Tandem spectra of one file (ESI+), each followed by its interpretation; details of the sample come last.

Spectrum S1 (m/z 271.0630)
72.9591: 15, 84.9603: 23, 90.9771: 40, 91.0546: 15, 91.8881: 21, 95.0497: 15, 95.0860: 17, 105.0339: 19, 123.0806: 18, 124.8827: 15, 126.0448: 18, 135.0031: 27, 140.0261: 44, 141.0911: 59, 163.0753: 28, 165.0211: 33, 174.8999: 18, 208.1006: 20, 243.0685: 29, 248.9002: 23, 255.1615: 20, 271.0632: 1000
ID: Precursor loses CO to 243.0685. Low-mass fragments fit 141.0911 C8H13O2+, 123.0806 C8H11O+, 95.0860 C7H11+, 95.0497 C6H7O+, 91.0546 C7H7+. Retention time: 230 s.

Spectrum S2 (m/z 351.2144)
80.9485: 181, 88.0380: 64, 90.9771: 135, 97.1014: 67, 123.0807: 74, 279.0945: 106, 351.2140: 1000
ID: Ion formula C18H32NaO5+; adduct and structure open. This ion alone may not settle the call. Retention time: 249 s.

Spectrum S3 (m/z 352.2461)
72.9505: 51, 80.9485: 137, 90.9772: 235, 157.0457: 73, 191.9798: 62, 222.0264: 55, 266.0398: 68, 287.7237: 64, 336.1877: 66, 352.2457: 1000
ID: Ion formula C18H35NNaO4+; adduct and structure open. This ion alone may not settle the call. Retention time: 242 s.

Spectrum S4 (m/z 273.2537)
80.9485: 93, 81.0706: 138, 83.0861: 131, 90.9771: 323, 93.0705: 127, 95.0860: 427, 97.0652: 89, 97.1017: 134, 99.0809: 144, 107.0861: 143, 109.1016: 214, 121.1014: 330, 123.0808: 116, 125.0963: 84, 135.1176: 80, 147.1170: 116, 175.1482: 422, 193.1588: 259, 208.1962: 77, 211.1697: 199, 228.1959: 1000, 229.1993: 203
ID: Precursor loses C2H7N to 228.1959. Low-mass fragments fit 99.0809 C6H11O+, 97.1017 C7H13+, 83.0861 C6H11+. Ranked ion formulas (unconfirmed): C15H33N2O2+, score 0.31. Retention time: 243 s.

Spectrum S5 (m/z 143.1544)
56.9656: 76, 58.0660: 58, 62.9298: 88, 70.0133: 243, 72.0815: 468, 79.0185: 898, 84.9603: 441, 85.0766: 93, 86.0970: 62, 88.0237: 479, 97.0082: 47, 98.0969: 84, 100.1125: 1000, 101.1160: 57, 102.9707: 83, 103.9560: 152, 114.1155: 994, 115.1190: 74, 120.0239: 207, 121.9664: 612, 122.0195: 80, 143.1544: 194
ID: Likely formula C8H18N2 ([M+H]+, ion C8H19N2+). Much of the strong signal is not assigned to this ion. Retention time: 244 s.

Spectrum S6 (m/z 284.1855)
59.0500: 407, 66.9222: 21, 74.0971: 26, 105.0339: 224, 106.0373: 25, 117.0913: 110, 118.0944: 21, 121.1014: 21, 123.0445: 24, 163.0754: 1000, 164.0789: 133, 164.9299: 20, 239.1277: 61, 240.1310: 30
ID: Tentative composition C15H26NO4+. Much of the strong signal is not assigned to this ion. Retention time: 234 s.

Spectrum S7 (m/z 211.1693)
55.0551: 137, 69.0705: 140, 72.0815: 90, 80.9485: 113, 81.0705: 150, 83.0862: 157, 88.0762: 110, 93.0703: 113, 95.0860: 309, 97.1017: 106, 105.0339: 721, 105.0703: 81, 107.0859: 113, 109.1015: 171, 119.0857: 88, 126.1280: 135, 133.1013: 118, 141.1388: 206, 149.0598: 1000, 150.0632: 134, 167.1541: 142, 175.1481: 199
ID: Likely formula C13H22O2 ([M+H]+, ion C13H23O2+). Retention time: 250 s.

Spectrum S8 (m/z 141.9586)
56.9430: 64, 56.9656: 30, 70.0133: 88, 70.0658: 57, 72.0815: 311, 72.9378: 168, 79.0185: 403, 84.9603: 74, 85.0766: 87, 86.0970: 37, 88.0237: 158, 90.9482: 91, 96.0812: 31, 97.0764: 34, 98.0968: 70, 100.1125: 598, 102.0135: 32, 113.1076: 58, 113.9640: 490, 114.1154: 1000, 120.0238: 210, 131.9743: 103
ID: Likely iron adduct ion: FeC3H4NO2+. This scan alone may not settle the call. (p = 0.95). Retention time: 233 s.

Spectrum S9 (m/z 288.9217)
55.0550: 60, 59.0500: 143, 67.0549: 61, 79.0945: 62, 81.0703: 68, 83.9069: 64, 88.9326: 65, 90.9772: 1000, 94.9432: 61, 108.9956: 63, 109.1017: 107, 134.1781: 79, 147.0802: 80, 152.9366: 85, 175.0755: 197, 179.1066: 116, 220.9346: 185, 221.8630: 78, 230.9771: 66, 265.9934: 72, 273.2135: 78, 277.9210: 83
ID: Likely inorganic or metal-containing ion. This scan alone may not settle the call. (p = 0.78). Retention time: 236 s.

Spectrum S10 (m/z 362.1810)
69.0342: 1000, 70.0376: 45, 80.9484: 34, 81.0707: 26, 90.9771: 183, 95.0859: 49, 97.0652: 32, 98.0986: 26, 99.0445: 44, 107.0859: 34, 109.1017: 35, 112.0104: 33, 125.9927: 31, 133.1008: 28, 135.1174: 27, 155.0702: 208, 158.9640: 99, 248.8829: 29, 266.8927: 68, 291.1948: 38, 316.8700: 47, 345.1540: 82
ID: Likely formula C16H24O8 ([M+NH4]+, ion C16H28NO8+). (p = 0.79). Retention time: 248 s.
Peaks: 155.0702: C8H11O3+ | 99.0445: C5H7O2+ | 95.0859: C7H11+ | 69.0342: C4H5O+
Possible structures for C16H24O8 [M+NH4]+ (probability): CC1CC(=O)OC(C)CC(=O)OC(C)CC(=O)OC(C)CC(=O)O1, p=0.49 | CCC1OC(=O)C(CC)OC(=O)C(CC)OC(=O)C(CC)OC1=O, p=0.04 | other, p=0.47

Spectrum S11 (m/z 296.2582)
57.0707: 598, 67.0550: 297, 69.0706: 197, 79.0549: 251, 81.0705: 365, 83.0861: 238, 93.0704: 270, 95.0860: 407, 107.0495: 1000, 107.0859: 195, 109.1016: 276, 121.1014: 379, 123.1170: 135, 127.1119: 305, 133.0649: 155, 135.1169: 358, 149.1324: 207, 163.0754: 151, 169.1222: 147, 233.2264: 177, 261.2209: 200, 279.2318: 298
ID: Likely formula C18H30O2 ([M+NH4]+, ion C18H34NO2+). (p = 0.72). Retention time: 250 s.
Peaks: 279.2318: C18H31O2+ loss of NH3 | 233.2264: C17H29+ loss of CH5NO2 | 169.1222: C10H17O2+ | 149.1324: C11H17+ | 135.1169: C10H15+ | 133.0649: C9H9O+ | 127.1119: C8H15O+ | 123.1170: C9H15+ | 121.1014: C9H13+ | 109.1016: C8H13+ | 107.0859: C8H11+ | 107.0495: C7H7O+ | 95.0860: C7H11+ | 93.0704: C7H9+ | 83.0861: C6H11+ | 81.0705: C6H9+ | 79.0549: C6H7+ | 69.0706: C5H9+ | 67.0550: C5H7+ | 57.0707: C4H9+

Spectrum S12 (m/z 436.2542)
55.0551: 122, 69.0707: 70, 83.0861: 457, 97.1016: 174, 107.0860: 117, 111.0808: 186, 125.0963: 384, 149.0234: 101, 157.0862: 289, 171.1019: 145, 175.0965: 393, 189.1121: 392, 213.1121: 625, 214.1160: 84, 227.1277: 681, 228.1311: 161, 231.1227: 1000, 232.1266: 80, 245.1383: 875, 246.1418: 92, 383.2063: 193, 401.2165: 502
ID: Tentative composition C20H38NO9+. Retention time: 229 s.
Peaks: 245.1383: C12H21O5+ | 231.1227: C11H19O5+ | 227.1277: C12H19O4+ | 213.1121: C11H17O4+ | 189.1121: C9H17O4+ | 175.0965: C8H15O4+ | 171.1019: C9H15O3+ | 157.0862: C8H13O3+ | 149.0234: C8H5O3+ | 125.0963: C8H13O+ | 111.0808: C7H11O+ | 107.0860: C8H11+ | 97.1016: C7H13+ | 83.0861: C6H11+ | 69.0707: C5H9+ | 55.0551: C4H7+

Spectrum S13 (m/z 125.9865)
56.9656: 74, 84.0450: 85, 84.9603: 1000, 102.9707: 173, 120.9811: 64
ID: Likely calcium adduct ion: CaC3H4NO2+. (p = 0.65). Retention time: 241 s.

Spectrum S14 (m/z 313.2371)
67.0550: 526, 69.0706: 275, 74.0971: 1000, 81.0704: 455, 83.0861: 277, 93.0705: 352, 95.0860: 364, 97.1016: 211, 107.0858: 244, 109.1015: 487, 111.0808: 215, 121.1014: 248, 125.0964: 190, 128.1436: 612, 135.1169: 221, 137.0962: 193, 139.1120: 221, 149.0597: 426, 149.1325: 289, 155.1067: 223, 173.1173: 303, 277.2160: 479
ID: Likely formula C18H32O4 ([M+H]+, ion C18H33O4+). (p = 0.80). Retention time: 232 s.
Peaks: 173.1173: C9H17O3+ | 155.1067: C9H15O2+ | 149.1325: C11H17+ | 149.0597: C9H9O2+ | 139.1120: C9H15O+ | 137.0962: C9H13O+ | 135.1169: C10H15+ | 125.0964: C8H13O+ | 121.1014: C9H13+ | 111.0808: C7H11O+ | 109.1015: C8H13+ | 107.0858: C8H11+ | 97.1016: C7H13+ | 95.0860: C7H11+ | 93.0705: C7H9+ | 83.0861: C6H11+ | 81.0704: C6H9+ | 69.0706: C5H9+ | 67.0550: C5H7+

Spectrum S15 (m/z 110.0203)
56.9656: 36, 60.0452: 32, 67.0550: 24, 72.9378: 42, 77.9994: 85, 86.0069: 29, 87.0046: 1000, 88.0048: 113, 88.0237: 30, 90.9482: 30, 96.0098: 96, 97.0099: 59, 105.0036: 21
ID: Likely magnesium adduct ion: MgC2H4N3O+. This scan alone may not settle the call. (p = 0.89). Retention time: 249 s.

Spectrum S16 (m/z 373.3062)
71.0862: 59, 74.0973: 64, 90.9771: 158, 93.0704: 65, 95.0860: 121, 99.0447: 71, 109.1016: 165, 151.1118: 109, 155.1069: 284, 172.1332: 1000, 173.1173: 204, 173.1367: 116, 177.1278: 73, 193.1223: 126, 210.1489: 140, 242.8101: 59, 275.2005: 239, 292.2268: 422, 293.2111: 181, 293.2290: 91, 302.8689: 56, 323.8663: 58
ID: Tentative composition C20H41N2O4+. This ion alone may not settle the call. (p = 0.57). Retention time: 223 s.
Peaks: 193.1223: C12H17O2+ | 177.1278: C12H17O+ | 173.1173: C9H17O3+ | 172.1332: C9H18NO2+ | 155.1069: C9H15O2+ | 151.1118: C10H15O+ | 109.1016: C8H13+ | 99.0447: C5H7O2+ | 95.0860: C7H11+ | 93.0704: C7H9+ | 74.0973: C4H12N+ | 71.0862: C5H11+

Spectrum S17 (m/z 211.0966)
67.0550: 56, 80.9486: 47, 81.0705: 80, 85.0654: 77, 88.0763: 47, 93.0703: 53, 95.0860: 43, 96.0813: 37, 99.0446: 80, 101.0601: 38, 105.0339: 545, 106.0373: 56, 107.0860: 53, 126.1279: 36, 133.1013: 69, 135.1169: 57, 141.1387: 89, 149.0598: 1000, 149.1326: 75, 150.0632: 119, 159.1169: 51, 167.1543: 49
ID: Likely formula C11H14O4 ([M+H]+, ion C11H15O4+). (p = 0.80). Retention time: 227 s.
Peaks: 149.0598: C9H9O2+ loss of C2H6O2 | 133.1013: C10H13+ loss of CH2O4 | 107.0860: C8H11+ | 105.0339: C7H5O+ | 99.0446: C5H7O2+ | 95.0860: C7H11+ | 93.0703: C7H9+ | 85.0654: C5H9O+ | 81.0705: C6H9+ | 67.0550: C5H7+
Possible structures for C11H14O4 [M+H]+ (probability): 2-(2-Hydroxyethoxy)ethyl benzoate, O=C(OCCOCCO)c1ccccc1, p=0.32 | other, p=0.68

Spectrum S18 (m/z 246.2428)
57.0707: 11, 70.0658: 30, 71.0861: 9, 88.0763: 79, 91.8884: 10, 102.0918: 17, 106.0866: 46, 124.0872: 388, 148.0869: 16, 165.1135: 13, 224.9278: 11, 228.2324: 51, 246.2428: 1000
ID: Ion formula C14H32NO2+; adduct and structure open. Retention time: 224 s.

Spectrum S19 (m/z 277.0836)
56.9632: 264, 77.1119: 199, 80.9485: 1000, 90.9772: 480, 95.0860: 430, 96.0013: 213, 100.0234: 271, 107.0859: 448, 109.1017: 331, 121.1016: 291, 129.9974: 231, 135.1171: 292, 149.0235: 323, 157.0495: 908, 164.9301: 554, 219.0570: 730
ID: Tentative composition C13H18KO4+. This ion alone may not settle the call. Much of the strong signal is not assigned to this ion. Retention time: 225 s.

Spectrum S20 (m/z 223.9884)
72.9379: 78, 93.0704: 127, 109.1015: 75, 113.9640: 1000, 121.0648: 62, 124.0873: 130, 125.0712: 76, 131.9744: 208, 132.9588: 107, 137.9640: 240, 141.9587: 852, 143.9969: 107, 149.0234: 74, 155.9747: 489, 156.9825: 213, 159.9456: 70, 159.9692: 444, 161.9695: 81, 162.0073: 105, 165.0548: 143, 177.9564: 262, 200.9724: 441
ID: Likely inorganic or metal-containing ion. (p = 0.80). Retention time: 242 s.

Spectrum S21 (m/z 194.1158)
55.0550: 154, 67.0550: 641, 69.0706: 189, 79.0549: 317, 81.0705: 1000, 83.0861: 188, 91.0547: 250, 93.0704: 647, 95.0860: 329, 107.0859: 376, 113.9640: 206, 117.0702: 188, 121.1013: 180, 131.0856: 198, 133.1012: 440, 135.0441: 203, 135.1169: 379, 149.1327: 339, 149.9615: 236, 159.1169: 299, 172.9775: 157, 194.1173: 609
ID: Low-mass fragments fit 135.1169 C10H15+, 133.1012 C10H13+, 131.0856 C10H11+, 121.1013 C9H13+, 95.0860 C7H11+, 83.0861 C6H11+, 81.0705 C6H9+. Retention time: 248 s.

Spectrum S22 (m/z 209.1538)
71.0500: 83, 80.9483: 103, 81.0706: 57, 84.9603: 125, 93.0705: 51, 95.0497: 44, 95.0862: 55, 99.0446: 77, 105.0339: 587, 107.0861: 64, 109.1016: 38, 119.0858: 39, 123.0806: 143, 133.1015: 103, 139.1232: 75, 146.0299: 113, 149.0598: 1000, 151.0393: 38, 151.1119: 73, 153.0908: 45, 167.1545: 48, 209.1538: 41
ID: Tentative composition C13H21O2+. Much of the strong signal is not assigned to this ion. Retention time: 239 s.

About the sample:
Species: Homo sapiens
MS platform: Q Exactive
Study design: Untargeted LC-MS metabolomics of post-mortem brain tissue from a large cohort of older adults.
Material: brain tissue
Data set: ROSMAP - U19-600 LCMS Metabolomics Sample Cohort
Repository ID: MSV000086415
